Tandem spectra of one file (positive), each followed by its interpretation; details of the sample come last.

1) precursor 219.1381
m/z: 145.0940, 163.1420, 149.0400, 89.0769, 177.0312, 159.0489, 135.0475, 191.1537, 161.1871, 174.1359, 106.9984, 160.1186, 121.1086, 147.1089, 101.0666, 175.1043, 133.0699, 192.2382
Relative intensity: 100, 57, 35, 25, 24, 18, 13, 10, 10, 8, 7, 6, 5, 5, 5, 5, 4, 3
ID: The ion is C14H19O2+. A better scan would help confirm this. Some main peaks are unassigned, so the spectrum may be mixed. Observed at 11.5 min.

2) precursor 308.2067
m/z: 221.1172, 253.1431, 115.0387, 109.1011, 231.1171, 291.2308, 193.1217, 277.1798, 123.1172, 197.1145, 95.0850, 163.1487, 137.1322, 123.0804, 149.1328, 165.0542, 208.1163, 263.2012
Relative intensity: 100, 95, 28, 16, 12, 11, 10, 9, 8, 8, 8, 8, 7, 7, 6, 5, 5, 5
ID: Tentative composition C14H30NO6+. Another ion of the same compound would help confirm this. Some main peaks are unassigned, so the spectrum may be mixed. Observed at 11.6 min.

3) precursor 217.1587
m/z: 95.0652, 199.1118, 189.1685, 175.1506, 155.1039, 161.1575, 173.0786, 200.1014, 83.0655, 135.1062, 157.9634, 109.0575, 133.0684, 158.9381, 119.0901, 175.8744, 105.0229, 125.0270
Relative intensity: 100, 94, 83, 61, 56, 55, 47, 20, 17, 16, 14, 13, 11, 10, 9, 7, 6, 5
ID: The ion is C15H21O+. A better scan would help confirm this. Some main peaks are unassigned, so the spectrum may be mixed. Observed at 11.8 min.

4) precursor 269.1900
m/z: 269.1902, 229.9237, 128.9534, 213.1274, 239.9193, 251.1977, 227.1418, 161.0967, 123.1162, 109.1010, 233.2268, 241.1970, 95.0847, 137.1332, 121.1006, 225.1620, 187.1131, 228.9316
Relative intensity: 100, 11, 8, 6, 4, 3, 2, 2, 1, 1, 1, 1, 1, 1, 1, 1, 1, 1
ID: Tentative composition C19H25O+. The call may need more than this one scan. Observed at 11.8 min.

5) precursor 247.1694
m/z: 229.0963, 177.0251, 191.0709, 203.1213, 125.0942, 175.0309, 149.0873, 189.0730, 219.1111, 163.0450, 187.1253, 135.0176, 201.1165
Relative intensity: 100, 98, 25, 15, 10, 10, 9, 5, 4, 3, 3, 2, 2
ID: The ion is C16H23O2+. A better scan would help confirm this. Some main peaks are unassigned, so the spectrum may be mixed. Observed at 11.9 min.

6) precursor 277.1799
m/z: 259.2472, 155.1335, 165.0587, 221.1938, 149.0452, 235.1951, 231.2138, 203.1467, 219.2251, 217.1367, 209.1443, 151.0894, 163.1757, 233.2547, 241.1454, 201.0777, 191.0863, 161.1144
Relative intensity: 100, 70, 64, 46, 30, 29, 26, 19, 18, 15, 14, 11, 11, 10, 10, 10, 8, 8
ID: The ion is C17H25O3+. A better scan would help confirm this. Some main peaks are unassigned, so the spectrum may be mixed. Observed at 11.9 min.

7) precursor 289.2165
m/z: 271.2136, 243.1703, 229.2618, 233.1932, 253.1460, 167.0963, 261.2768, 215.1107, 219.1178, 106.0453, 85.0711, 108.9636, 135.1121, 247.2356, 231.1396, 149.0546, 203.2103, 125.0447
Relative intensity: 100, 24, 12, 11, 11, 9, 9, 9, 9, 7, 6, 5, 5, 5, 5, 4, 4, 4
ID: The ion is C19H29O2+. A better scan would help confirm this. Some main peaks are unassigned, so the spectrum may be mixed. Observed at 11.9 min.

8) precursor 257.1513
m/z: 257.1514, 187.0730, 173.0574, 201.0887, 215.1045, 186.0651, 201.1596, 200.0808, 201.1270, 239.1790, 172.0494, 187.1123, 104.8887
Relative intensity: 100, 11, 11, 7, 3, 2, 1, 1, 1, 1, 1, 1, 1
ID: Ion C15H22NaO2+, likely [M+Na]+ of C15H22O2; structure open. Another ion of the same compound would help confirm this. Confidence 0.87. Observed at 12.0 min.

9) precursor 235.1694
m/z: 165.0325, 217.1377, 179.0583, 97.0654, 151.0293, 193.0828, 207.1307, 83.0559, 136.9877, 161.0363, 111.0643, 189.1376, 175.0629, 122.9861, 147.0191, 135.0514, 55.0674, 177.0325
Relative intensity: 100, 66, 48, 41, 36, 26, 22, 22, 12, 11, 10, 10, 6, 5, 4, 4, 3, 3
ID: The ion is C15H23O2+. A better scan would help confirm this. Some main peaks are unassigned, so the spectrum may be mixed. Observed at 12.0 min.

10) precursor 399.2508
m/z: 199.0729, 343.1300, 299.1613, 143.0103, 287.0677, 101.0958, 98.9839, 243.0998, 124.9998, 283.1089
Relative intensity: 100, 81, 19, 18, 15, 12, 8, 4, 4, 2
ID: [M+H]+ of C18H39O7P, probably Tri(butoxyethyl)phosphate, CCCCOCCOP(=O)(OCCOCCCC)OCCOCCCC. Confidence 0.87. Observed at 12.0 min.
Candidates for C18H39O7P [M+H]+, with the chance of each: Tri(butoxyethyl)phosphate, CCCCOCCOP(=O)(OCCOCCCC)OCCOCCCC (87%) | not listed (13%)

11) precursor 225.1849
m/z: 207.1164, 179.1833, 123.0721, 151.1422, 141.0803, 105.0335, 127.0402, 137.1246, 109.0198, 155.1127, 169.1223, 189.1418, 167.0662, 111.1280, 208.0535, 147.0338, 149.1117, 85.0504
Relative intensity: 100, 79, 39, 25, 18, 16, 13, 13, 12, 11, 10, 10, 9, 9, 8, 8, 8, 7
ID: The ion is C14H25O2+. A better scan would help confirm this. Some main peaks are unassigned, so the spectrum may be mixed. Observed at 12.1 min.

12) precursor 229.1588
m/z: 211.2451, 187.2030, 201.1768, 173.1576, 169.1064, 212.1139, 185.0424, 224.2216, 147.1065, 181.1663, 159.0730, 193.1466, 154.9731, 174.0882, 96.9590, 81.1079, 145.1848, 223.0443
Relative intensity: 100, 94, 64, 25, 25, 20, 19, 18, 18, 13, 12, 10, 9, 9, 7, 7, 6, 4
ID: The ion is C16H21O+. A better scan would help confirm this. Some main peaks are unassigned, so the spectrum may be mixed. Observed at 12.1 min.

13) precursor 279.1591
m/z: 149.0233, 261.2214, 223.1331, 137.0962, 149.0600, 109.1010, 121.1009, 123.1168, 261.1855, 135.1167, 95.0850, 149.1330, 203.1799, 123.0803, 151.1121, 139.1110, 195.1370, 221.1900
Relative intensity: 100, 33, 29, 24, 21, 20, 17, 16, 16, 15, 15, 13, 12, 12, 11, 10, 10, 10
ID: Fragments: 223.1331 C13H19O3+, 149.0233 C8H5O3+, 137.0962 C9H13O+. Ion C16H23O4+, likely [M+H]+ of C16H22O4; structure open. Class: Benzene and substituted derivatives. Confidence 1.00. Observed at 12.1 min.
Candidates for C16H22O4 [M+H]+, with the chance of each: Dibutyl phthalate, CCCCOC(=O)c1ccccc1C(=O)OCCCC (27%) | Diisobutyl phthalate, CC(C)COC(=O)c1ccccc1C(=O)OCC(C)C (14%) | MEHP, CCCCC(CC)COC(=O)c1ccccc1C(=O)O (5%) | Octyl hydrogen phthalate, CCCCCCCCOC(=O)c1ccccc1C(=O)O (5%) | di-sec-butyl phthalate, CCC(C)OC(=O)c1ccccc1C(=O)OC(C)CC (4%) | not listed (45%)

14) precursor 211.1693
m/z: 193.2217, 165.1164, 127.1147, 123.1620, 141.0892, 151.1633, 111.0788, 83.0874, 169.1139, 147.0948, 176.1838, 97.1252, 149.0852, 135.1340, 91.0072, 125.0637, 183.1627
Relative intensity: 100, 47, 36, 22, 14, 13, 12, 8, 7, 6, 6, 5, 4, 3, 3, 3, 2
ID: The ion is C13H23O2+. A better scan would help confirm this. Some main peaks are unassigned, so the spectrum may be mixed. Observed at 12.2 min.

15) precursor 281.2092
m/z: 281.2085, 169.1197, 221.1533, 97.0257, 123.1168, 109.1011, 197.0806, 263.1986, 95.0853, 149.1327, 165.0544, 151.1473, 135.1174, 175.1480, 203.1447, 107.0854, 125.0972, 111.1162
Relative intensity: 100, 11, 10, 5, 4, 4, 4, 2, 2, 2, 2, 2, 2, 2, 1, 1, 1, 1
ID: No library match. No formula scored well. Mass differences fit H2O to 263.1986. By mass alone: 123.1168 C9H15+, 111.1162 C8H15+, 109.1011 C8H13+, 107.0854 C8H11+, 95.0853 C7H11+. Observed at 12.2 min.

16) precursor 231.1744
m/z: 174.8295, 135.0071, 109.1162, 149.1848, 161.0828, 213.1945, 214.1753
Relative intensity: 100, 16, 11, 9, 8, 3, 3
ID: The ion is C16H23O+. A better scan would help confirm this. Some main peaks are unassigned, so the spectrum may be mixed. Observed at 12.4 min.

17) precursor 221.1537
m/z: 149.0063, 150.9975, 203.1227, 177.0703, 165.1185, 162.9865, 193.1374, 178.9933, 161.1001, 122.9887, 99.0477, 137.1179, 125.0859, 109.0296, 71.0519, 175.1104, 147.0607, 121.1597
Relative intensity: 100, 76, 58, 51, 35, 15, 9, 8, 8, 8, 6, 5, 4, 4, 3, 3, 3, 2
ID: The ion is C14H21O2+. A better scan would help confirm this. Some main peaks are unassigned, so the spectrum may be mixed. Observed at 12.5 min.

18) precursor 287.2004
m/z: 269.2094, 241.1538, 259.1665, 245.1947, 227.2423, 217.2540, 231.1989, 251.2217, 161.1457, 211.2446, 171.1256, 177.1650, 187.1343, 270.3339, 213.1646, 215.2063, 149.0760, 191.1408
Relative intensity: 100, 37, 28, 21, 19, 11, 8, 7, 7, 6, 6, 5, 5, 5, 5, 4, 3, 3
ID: The ion is C19H27O2+. A better scan would help confirm this. Some main peaks are unassigned, so the spectrum may be mixed. Observed at 12.5 min.

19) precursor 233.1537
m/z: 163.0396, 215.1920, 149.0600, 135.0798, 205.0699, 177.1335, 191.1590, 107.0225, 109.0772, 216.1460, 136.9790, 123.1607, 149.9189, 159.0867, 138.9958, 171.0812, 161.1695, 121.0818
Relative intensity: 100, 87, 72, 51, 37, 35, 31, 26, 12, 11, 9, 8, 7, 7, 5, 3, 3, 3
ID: The ion is C15H21O2+. A better scan would help confirm this. Some main peaks are unassigned, so the spectrum may be mixed. Observed at 12.5 min.

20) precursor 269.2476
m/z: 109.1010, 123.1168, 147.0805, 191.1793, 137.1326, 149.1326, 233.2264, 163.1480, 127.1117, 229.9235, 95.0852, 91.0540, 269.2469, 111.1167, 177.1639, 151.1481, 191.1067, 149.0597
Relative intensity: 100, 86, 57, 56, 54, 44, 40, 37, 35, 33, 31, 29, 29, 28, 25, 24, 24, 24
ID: Peaks explained: 191.1793 C14H23+, 137.1326 C10H17+, 123.1168 C9H15+, 109.1010 C8H13+. Ion C17H33O2+, likely [M+H]+ of C17H32O2; structure open. Confidence 0.85. Observed at 12.7 min.

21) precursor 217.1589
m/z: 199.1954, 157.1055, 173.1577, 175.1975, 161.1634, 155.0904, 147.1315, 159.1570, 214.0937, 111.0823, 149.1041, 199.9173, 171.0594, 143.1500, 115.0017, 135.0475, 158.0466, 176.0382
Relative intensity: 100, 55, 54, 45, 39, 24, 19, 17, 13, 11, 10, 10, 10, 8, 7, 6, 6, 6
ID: The ion is C15H21O+. A better scan would help confirm this. Some main peaks are unassigned, so the spectrum may be mixed. Observed at 12.9 min.

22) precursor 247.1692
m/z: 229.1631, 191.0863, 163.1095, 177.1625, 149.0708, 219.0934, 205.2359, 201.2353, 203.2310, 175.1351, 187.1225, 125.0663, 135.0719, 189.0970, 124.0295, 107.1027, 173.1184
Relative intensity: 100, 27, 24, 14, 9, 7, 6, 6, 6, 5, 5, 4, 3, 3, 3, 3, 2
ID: The ion is C16H23O2+. A better scan would help confirm this. Some main peaks are unassigned, so the spectrum may be mixed. Observed at 12.9 min.

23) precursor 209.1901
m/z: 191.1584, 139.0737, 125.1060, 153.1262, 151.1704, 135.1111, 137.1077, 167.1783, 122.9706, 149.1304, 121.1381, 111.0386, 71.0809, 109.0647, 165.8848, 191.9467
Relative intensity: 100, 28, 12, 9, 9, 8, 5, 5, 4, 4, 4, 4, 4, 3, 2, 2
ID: The ion is C14H25O+. A better scan would help confirm this. Some main peaks are unassigned, so the spectrum may be mixed. Observed at 13.1 min.

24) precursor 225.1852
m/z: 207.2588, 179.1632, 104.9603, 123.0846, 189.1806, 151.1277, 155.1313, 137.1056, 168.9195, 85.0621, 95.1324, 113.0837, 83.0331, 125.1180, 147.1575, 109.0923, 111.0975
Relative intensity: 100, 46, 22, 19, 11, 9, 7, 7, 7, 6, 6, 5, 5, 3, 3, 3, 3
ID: The ion is C14H25O2+. A better scan would help confirm this. Some main peaks are unassigned, so the spectrum may be mixed. Observed at 13.1 min.

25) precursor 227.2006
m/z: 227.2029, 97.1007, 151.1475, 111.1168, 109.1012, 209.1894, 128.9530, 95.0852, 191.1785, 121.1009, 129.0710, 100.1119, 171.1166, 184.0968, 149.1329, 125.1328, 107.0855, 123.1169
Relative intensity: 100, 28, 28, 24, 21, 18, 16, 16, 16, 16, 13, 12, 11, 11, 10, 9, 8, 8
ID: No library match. No formula scored well. Mass differences fit H2O to 209.1894, 2 H2O to 191.1785. By mass alone: 151.1475 C11H19+, 125.1328 C9H17+, 123.1169 C9H15+, 111.1168 C8H15+, 109.1012 C8H13+, 97.1007 C7H13+, 95.0852 C7H11+. Observed at 13.1 min.

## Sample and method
Species: Homo sapiens
Mass spectrometer: LTQ Orbitrap Velos
Preparation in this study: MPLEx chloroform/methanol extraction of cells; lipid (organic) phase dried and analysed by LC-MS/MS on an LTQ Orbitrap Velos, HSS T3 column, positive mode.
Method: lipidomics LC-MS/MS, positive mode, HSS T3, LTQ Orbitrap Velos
Material: primary lung fibroblasts
Treatment: mock infection (no virus)
Time: 36 h
Project: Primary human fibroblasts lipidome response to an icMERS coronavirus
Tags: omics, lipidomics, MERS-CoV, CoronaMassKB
